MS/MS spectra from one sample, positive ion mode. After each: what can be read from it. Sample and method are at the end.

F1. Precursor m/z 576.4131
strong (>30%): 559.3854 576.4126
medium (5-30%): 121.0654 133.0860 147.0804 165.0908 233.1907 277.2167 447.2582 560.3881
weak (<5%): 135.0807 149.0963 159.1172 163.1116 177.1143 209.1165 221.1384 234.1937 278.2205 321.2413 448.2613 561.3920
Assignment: Likely Anapoe-X-114, CC(C)(C)CC(C)(C)c1ccc(OCCOCCOCCOCCOCCOCCOCCOCCO)cc1 (C30H54O9, [M+NH4]+). Likely class: Benzene and substituted derivatives. Retention time: 5.4 min.
Assigned peaks: 576.4126 C30H58NO9+ (precursor); 559.3854 C30H55O9+; 447.2582 C22H39O9+ from *c1ccc(OCCOCCOCCOCCOCCOCCOCCOCCO)cc1; 277.2167 C18H29O2+ from *CCOCCOc1ccc(C(C)(C)CC(C)(C)C)cc1; 233.1907 C16H25O+ from *CCOc1ccc(C(C)(C)CC(C)(C)C)cc1; 221.1384 C10H21O5+ from *CCOCCOCCOCCOCCO; 165.0908 C10H13O2+; 149.0963 C10H13O+; 147.0804 C10H11O+; 133.0860 C6H13O3+ from *CCOCCOCCO; 121.0654 C8H9O+
Structure candidates for C30H54O9 [M+NH4]+, most likely first: Anapoe-X-114, CC(C)(C)CC(C)(C)c1ccc(OCCOCCOCCOCCOCCOCCOCCOCCO)cc1: 73%; CCCCCCCCc1ccc(OCCOCCOCCOCCOCCOCCOCCOCCO)cc1: 4%; not listed: 23%

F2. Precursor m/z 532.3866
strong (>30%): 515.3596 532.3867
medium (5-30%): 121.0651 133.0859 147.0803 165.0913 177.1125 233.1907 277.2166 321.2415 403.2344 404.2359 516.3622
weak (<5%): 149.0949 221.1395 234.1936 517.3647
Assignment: Likely CC(C)(C)CC(C)(C)c1ccc(OCCOCCOCCOCCOCCOCCOCCO)cc1 (C28H50O8, [M+NH4]+). Likely class: Benzene and substituted derivatives. Retention time: 5.5 min.
Assigned peaks: 532.3867 C28H54NO8+ (precursor); 515.3596 C28H51O8+; 403.2344 C20H35O8+ from *c1ccc(OCCOCCOCCOCCOCCOCCOCCO)cc1; 277.2166 C18H29O2+ from *CCOCCOc1ccc(C(C)(C)CC(C)(C)C)cc1; 233.1907 C16H25O+ from *CCOc1ccc(C(C)(C)CC(C)(C)C)cc1; 165.0913 C10H13O2+; 147.0803 C10H11O+; 121.0651 C8H9O+
Structure candidates for C28H50O8 [M+NH4]+, most likely first: CC(C)(C)CC(C)(C)c1ccc(OCCOCCOCCOCCOCCOCCOCCO)cc1: 76%; CCCCCC(C)(C)c1ccc(OCCOCCOCCOCCOCCOCCOCCO)cc1: 4%; not listed: 20%

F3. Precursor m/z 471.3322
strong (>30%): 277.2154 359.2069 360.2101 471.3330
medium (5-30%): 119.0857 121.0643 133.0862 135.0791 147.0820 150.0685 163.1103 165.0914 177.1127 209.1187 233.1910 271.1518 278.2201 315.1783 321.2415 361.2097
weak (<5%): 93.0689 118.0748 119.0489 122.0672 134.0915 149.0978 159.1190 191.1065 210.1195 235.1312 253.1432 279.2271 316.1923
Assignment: [M+H]+ of C26H46O7; best candidate, uncertain: CC(C)(C)CC(C)(C)c1ccc(OCCOCCOCCOCCOCCOCCO)cc1. Likely class: Benzene and substituted derivatives. Retention time: 5.5 min.
Assigned peaks: 471.3330 C26H47O7+ (precursor); 359.2069 C18H31O7+; 321.2415 C20H33O3+; 315.1783 C16H27O6+; 277.2154 C18H29O2+; 235.1312 C14H19O3+; 233.1910 C16H25O+; 165.0914 C10H13O2+; 121.0643 C8H9O+; 119.0857 C9H11+; 119.0489 C8H7O+
Structure candidates for C26H46O7 [M+H]+, most likely first: CC(C)(C)CC(C)(C)c1ccc(OCCOCCOCCOCCOCCOCCO)cc1: 60%; not listed: 40%

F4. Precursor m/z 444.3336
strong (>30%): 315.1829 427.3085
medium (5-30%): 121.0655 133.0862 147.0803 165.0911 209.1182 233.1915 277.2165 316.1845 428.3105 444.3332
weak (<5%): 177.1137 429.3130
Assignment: Best ion formula, uncertain: C24H46NO6+. A better scan would help confirm this. Retention time: 5.5 min.

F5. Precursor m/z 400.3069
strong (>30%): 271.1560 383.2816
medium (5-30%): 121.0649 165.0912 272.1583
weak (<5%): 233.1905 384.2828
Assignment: The ion is C22H42NO5+. This ion alone may not settle the call. Retention time: 5.6 min.

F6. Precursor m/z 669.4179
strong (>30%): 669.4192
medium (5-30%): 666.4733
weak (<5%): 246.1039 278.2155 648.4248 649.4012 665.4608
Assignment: Best ion formula, uncertain: C34H62NaO11+. This ion alone may not settle the call. Retention time: 5.6 min.

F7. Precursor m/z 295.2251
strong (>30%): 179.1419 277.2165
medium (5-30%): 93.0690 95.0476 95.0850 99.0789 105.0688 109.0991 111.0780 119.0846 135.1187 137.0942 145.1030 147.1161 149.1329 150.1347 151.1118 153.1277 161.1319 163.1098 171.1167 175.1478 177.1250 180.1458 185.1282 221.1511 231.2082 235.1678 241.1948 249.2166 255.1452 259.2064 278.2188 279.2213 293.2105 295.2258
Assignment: Likely formula C18H30O3 ([M+H]+, ion C18H31O3+). A better scan would help confirm this. Retention time: 5.8 min.
Assigned peaks: 295.2258 C18H31O3+ (precursor); 277.2165 C18H29O2+; 259.2064 C18H27O+; 241.1948 C18H25+; 235.1678 C15H23O2+; 179.1419 C12H19O+; 175.1478 C13H19+; 161.1319 C12H17+; 153.1277 C10H17O+; 151.1118 C10H15O+; 149.1329 C11H17+; 147.1161 C11H15+; 119.0846 C9H11+; 105.0688 C8H9+; 95.0850 C7H11+; 93.0690 C7H9+

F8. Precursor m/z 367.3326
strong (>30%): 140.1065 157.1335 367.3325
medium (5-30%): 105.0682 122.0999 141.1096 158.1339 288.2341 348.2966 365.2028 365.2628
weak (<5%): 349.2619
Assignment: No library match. Candidate ion formulas, none certain: C22H43N2O2+ (score 0.26, explains 40%). Retention time: 6.1 min.

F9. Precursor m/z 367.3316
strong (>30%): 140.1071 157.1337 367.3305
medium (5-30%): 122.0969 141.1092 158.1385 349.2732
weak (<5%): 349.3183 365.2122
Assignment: Best ion formula, uncertain: C22H43N2O2+. Retention time: 6.1 min.
Assigned peaks: 367.3305 C22H43N2O2+ (precursor); 157.1337 C8H17N2O+; 140.1071 C8H14NO+; 122.0969 C8H12N+

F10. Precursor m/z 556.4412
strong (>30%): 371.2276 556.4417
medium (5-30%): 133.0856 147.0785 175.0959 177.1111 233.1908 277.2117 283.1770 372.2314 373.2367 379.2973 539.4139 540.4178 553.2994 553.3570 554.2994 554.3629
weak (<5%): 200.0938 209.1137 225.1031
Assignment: Best ion formula, uncertain: C28H62NO9+. The call may need more than this one scan. Retention time: 6.4 min.
Assigned peaks: 556.4417 C28H62NO9+ (precursor); 539.4139 C28H59O9+; 371.2276 C16H35O9+; 233.1908 C16H25O+; 177.1111 C8H17O4+; 175.0959 C8H15O4+; 133.0856 C6H13O3+
Structure candidates for C28H58O9 [M+NH4]+, most likely first: Octaethylene glycol monododecyl ether, CCCCCCCCCCCCOCCOCCOCCOCCOCCOCCOCCOCCO: 36%; not listed: 64%

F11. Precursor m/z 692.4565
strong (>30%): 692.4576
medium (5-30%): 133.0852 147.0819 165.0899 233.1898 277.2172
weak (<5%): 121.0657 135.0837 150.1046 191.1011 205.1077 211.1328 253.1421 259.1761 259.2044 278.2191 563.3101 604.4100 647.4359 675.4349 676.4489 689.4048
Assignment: Best ion formula, uncertain: C36H62N5O8+. This ion alone may not settle the call. Retention time: 6.4 min.
Assigned peaks: 692.4576 C36H62N5O8+ (precursor); 675.4349 C36H59N4O8+; 647.4359 C35H59N4O7+; 604.4100 C32H54N5O6+; 563.3101 C28H43N4O8+; 277.2172 C18H29O2+; 259.2044 C18H27O+; 259.1761 C11H23N4O3+; 233.1898 C16H25O+; 211.1328 C12H19O3+; 150.1046 C10H14O+•; 121.0657 C8H9O+

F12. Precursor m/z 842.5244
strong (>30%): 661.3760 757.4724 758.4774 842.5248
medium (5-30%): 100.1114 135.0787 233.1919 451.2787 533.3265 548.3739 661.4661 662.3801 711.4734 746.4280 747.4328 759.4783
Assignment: Likely formula C43H73N5O10 ([M+Na]+, ion C43H73N5NaO10+). Likely class: Peptidomimetics. Retention time: 6.4 min.
Assigned peaks: 842.5248 C43H73N5NaO10+ (precursor); 135.0787 C7H12NaO+; 100.1114 C6H14N+
Structure candidates for C43H73N5O10 [M+Na]+, most likely first: CCC=C(C)C1OC(=O)C(C)N(C)C(=O)C(C(C)C)NC(=O)CN(C)C(=O)C(CC(C)C)N(C)C(=O)C(C(C)C)NC(=O)C(C(C)C)OC(=O)C(C)=CCC(O)C1C: 43%; Aurilide C, CCC=C(C)C1OC(=O)C(C)N(C)C(=O)C(C(C)C)N=C(O)CN(C)C(=O)C(C(C)CC)N(C)C(=O)C(C(C)C)N=C(O)C(C(C)C)OC(=O)C(C)=CCC(O)C1C: 24%; not listed: 33%

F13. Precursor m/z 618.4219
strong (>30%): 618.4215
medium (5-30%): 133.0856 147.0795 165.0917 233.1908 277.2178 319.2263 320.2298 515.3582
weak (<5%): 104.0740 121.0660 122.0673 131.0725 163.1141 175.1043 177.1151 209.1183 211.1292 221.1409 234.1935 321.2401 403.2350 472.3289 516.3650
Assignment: Best ion formula, uncertain: C32H60NO10+. Retention time: 6.4 min.
Assigned peaks: 618.4215 C32H60NO10+ (precursor); 515.3582 C28H51O8+; 472.3289 C25H46NO7+; 403.2350 C20H35O8+; 321.2401 C20H33O3+; 319.2263 C20H31O3+; 277.2178 C18H29O2+; 233.1908 C16H25O+; 221.1409 C13H19NO2+•; 209.1183 C12H17O3+; 177.1151 C11H15NO+•; 165.0917 C10H13O2+; 147.0795 C10H11O+; 133.0856 C6H13O3+

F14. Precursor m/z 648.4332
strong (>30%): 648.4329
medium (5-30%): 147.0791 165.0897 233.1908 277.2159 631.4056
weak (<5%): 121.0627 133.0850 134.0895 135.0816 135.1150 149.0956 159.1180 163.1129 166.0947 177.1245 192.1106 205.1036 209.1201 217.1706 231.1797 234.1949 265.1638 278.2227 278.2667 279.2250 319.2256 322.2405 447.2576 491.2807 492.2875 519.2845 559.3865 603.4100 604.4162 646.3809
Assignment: The ion is C33H62NO11+. A better scan would help confirm this. Retention time: 6.4 min.

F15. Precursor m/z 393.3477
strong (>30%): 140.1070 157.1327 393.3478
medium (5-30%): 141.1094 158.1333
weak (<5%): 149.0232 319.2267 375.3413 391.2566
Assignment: Likely formula C24H44N2O2 ([M+H]+, ion C24H45N2O2+). Retention time: 6.5 min.
Assigned peaks: 393.3478 C24H45N2O2+ (precursor); 157.1327 C8H17N2O+; 140.1070 C8H14NO+

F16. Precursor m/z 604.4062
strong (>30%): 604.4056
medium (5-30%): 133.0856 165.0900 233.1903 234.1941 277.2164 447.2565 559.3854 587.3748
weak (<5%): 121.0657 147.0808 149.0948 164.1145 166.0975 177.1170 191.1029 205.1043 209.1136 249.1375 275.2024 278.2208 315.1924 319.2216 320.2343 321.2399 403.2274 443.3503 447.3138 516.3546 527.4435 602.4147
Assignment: Best ion formula, uncertain: C31H58NO10+. A better scan would help confirm this. Retention time: 6.5 min.
Assigned peaks: 604.4056 C31H58NO10+ (precursor); 587.3748 C31H55O10+; 559.3854 C30H55O9+; 516.3546 C27H50NO8+; 447.2565 C22H39O9+; 443.3503 C29H47O3+; 320.2343 C20H32O3+•; 277.2164 C18H29O2+; 249.1375 C14H19NO3+•; 233.1903 C16H25O+; 165.0900 C10H13O2+; 147.0808 C10H11O+; 133.0856 C6H13O3+; 121.0657 C8H9O+

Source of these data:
Organism or sample type: Cyanobacteria
Instrument: maXis
Study: Cyanobacteria Plate 32 33 34
